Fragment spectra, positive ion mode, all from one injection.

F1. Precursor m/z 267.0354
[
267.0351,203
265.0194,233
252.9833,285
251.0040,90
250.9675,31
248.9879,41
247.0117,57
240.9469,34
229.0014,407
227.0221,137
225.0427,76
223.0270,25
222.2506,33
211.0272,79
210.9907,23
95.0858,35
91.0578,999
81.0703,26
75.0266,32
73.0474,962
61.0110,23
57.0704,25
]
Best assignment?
Likely inorganic or metal-containing ion. This scan alone may not settle the call. RT = 885 s

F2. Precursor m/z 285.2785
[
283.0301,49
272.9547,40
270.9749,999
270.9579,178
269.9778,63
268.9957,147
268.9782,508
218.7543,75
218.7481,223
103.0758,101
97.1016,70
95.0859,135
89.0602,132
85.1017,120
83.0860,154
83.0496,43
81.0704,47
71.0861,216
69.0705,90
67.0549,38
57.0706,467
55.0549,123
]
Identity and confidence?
C18H37O2+; most likely C18H36O2 as [M+H]+. No structure assigned. RT = 886 s

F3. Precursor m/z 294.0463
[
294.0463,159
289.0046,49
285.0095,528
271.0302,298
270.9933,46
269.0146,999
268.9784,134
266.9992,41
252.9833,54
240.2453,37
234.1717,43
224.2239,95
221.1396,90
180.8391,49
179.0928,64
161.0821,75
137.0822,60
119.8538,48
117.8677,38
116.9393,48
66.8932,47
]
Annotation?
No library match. Formula: undetermined. RT = 885 s

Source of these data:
MS platform: Q Exactive HF
Preparation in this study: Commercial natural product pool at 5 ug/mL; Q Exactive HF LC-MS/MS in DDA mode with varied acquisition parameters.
Dose: 5 ug/mL
Method: DDA, MS2 resolution 60K
Material: commercial natural products pool
Dataset: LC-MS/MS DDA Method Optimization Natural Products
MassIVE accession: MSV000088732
